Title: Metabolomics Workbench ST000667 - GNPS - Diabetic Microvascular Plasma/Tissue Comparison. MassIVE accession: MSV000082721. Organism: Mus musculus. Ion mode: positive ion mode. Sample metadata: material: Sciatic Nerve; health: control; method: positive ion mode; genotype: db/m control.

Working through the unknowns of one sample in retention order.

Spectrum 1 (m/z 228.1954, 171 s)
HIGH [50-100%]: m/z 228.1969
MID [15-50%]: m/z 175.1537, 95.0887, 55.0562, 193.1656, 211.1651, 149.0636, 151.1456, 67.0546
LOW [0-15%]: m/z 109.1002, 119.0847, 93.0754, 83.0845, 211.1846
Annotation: Ion formula C13H26NO2+; adduct and structure open.

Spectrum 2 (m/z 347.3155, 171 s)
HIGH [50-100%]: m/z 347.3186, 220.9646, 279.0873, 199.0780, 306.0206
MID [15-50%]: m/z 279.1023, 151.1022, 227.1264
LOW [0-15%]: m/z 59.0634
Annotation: Tentative composition C20H43O4+. A better scan would help confirm this.

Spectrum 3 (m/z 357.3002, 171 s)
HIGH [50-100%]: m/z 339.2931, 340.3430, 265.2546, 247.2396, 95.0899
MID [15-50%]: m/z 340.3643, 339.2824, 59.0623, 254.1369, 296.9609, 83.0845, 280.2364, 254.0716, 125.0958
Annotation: Tentative composition C21H41O4+.

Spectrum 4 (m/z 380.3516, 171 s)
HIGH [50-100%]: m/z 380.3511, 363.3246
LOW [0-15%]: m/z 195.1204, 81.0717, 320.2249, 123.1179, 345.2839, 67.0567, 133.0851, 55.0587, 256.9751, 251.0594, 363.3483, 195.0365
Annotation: Tentative composition C24H46NO2+. A better scan would help confirm this. Estimated probability 0.79.
Annotated peaks: 380.3511 C24H46NO2+ (precursor) | 363.3246 C24H43O2+ (NH3 lost) | 123.1179 C9H15+

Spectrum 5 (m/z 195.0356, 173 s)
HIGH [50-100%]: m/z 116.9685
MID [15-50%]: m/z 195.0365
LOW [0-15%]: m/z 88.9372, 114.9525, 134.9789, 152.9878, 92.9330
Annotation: Likely inorganic or metal-containing ion. Estimated probability 0.80.

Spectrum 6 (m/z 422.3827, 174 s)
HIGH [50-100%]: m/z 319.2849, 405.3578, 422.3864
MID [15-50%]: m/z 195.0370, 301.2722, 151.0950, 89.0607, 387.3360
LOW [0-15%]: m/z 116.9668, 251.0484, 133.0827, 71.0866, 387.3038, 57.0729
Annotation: Precursor loses NH3 to 405.3578. Low-mass fragments fit 89.0607 C4H9O2+, 71.0866 C5H11+. Possible markers: 89.0607 (polyethylene glycol unit).

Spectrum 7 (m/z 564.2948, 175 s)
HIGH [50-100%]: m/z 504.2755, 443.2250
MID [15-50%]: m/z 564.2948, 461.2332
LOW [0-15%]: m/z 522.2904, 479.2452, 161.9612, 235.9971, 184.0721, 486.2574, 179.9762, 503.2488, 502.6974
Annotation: Precursor loses C2H4O2 to 504.2755. Formula candidates: C28H47NNaO7S+, score 0.29.

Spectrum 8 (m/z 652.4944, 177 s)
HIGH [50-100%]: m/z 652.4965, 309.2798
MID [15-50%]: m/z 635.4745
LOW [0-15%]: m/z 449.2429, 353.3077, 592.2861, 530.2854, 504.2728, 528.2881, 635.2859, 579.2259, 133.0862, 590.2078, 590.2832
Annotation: Precursor loses NH3 to 635.4745. Formula candidates: C34H70NO10+, score 0.15.

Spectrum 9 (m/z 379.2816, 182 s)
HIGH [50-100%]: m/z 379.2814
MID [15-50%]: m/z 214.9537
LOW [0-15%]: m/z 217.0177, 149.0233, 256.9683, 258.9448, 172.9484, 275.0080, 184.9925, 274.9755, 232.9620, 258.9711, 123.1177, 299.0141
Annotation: Tentative composition C21H40NaO4+. Another ion of the same compound would help confirm this.

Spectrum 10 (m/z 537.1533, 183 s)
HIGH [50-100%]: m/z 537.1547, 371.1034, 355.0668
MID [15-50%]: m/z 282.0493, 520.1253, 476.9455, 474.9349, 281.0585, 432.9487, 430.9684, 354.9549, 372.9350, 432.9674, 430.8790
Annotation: No confident match or formula.

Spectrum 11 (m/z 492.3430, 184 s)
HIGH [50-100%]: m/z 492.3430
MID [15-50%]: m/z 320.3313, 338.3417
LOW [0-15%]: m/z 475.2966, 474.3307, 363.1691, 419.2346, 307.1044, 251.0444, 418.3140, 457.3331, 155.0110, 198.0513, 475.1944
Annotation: A weak lead: LPE O-20:2, C25H50NO6P, [M+H]+.

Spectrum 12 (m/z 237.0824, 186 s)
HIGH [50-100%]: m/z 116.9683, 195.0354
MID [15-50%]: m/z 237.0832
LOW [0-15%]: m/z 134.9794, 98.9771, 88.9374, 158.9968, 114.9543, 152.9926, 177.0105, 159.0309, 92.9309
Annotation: Probably not a sample metabolite as such: calcium adduct ion, CaC8H21O3S+. Estimated probability 0.93.

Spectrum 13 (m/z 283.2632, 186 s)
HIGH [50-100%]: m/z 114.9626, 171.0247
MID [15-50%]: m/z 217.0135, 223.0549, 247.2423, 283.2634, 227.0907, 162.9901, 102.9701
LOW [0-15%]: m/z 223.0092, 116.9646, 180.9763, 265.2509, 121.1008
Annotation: Ion formula C18H35O2+; adduct and structure open. Much of the strong signal is not assigned to this ion.

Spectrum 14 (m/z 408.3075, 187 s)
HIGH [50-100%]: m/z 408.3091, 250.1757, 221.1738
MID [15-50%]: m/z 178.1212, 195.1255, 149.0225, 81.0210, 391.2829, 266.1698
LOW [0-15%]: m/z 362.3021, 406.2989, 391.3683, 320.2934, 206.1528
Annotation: Ion formula C24H42NO4+; adduct and structure open. Likely class: Benzene and substituted derivatives. A better scan would help confirm this. Estimated probability 0.90.
Annotated peaks: 408.3091 C24H42NO4+ (precursor) | 391.2829 C24H39O4+ (NH3 lost) | 320.2934 C21H38NO+ (C3H4O3 lost) | 221.1738 C11H25O4+ | 195.1255 C11H17NO2+• | 149.0225 C8H5O3+

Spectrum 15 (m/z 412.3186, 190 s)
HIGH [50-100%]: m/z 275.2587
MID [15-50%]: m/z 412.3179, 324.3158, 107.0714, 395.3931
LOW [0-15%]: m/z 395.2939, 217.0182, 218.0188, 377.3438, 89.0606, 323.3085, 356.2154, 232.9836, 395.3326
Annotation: Precursor loses NH3 to 395.2939. Low-mass fragments fit 89.0606 C4H9O2+.

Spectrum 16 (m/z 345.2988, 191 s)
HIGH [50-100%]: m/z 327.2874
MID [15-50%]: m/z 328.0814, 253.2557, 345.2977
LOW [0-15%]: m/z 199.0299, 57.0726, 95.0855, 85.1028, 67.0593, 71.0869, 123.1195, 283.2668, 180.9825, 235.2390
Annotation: Tentative composition C20H41O4+. A better scan would help confirm this.

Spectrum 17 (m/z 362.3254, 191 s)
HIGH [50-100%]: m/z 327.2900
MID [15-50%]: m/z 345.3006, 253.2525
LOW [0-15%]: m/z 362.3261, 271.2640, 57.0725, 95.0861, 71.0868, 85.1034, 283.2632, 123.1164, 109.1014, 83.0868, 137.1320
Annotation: Probably MG 17:0, C20H40O4, as [M+NH4]+. Estimated probability 0.83.
Annotated peaks: 362.3261 C20H44NO4+ (precursor) | 345.3006 C20H41O4+ (NH3 lost) | 327.2900 C20H39O3+ (H2O + NH3 lost) | 271.2640 C17H35O2+ (C3H9NO2 lost) | 253.2525 C17H33O+

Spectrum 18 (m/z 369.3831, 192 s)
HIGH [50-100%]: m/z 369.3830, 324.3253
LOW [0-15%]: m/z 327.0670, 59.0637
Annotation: Likely formula C23H48N2O ([M+H]+, ion C23H49N2O+). Estimated probability 0.77.
Annotated peaks: 369.3830 C23H49N2O+ (precursor) | 324.3253 C21H42NO+ (C2H7N lost)
Structure candidates for C23H48N2O [M+H]+, most likely first: Stearamidopropyl dimethylamine, CCCCCCCCCCCCCCCCCC(=O)NCCCN(C)C, p=30% | N-[3-(dimethylamino)propyl]-16-methylheptadecanamide, CC(C)CCCCCCCCCCCCCCC(=O)NCCCN(C)C, p=30% | N-[1-(dimethylamino)propan-2-yl]octadecanamide, CCCCCCCCCCCCCCCCCC(=O)NC(C)CN(C)C, p=10% | other, p=30%

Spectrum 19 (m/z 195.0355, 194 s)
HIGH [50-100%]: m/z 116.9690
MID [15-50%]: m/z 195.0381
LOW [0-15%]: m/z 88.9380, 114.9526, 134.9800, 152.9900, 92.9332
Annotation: Likely inorganic or metal-containing ion. Estimated probability 0.80.

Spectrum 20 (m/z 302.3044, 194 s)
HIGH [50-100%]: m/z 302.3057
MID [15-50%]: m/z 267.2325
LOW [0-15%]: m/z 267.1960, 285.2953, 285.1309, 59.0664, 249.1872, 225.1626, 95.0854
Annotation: Tentative composition C18H40NO2+.

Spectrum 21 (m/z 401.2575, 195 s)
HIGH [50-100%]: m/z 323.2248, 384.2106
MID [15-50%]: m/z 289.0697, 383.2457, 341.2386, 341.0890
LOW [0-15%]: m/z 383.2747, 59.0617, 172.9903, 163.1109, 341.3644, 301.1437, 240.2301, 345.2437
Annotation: Precursor loses C2H4O2 to 341.2386. Low-mass fragments fit 59.0617 C2H7N2+.

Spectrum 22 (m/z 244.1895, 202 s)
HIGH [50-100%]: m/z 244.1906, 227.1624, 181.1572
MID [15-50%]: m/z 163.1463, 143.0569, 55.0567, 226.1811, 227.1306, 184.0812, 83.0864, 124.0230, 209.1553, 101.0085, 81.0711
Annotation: Ion formula C13H26NO3+; adduct and structure open. A better scan would help confirm this.

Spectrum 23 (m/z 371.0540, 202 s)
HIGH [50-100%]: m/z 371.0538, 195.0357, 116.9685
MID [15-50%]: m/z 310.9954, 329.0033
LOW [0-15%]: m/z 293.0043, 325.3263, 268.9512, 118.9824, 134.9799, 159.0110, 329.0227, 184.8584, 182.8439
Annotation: Likely metal adduct ion. Estimated probability 0.78.

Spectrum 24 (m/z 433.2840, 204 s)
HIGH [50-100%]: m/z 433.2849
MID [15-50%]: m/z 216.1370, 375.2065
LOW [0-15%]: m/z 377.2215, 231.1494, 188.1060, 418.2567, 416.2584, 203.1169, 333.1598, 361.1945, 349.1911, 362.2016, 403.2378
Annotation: Ion formula C28H37N2O2+; adduct and structure open. Likely class: Quinolines and derivatives. Estimated probability 0.95.
Annotated peaks: 433.2849 C28H37N2O2+ (precursor) | 416.2584 C28H34NO2+ (NH3 lost) | 403.2378 C26H31N2O2+ (C2H6 lost) | 377.2215 C24H29N2O2+ (C4H8 lost) | 375.2065 C24H27N2O2+ (C4H10 lost) | 362.2016 C23H26N2O2+• | 361.1945 C23H25N2O2+ (C5H12 lost) | 349.1911 C22H25N2O2+ (C6H12 lost) | 333.1598 C21H21N2O2+ | 231.1494 C14H19N2O+ | 203.1169 C12H15N2O+ | 188.1060 C12H14NO+

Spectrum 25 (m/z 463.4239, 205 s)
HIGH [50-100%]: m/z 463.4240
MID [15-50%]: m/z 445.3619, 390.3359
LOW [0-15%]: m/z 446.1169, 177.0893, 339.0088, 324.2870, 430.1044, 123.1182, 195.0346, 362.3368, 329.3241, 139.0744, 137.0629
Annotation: Low-mass fragments fit 123.1182 C9H15+.

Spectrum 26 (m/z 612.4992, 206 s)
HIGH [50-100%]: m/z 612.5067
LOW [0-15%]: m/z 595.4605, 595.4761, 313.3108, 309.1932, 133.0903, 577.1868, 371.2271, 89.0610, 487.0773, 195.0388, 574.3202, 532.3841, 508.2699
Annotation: Tentative composition C32H70NO9+. A better scan would help confirm this.

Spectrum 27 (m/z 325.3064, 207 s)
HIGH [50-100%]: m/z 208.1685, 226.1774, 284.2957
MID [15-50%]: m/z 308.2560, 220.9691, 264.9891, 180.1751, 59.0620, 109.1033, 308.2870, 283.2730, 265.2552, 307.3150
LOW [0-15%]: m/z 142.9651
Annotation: No confident match or formula.

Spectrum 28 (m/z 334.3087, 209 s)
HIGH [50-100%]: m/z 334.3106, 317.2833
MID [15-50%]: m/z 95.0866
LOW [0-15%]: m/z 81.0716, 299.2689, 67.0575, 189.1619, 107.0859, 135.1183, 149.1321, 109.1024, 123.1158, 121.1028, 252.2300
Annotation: Ion formula C22H40NO+; adduct and structure open. A better scan would help confirm this. Estimated probability 0.92.
Annotated peaks: 334.3106 C22H40NO+ (precursor) | 317.2833 C22H37O+ (NH3 lost) | 149.1321 C11H17+ | 135.1183 C10H15+ | 109.1024 C8H13+ | 107.0859 C8H11+ | 95.0866 C7H11+

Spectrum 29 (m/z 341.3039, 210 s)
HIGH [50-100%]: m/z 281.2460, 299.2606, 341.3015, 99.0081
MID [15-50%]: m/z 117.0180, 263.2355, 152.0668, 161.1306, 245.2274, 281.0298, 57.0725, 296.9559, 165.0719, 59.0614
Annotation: Ion formula C21H41O3+; adduct and structure open. A better scan would help confirm this.
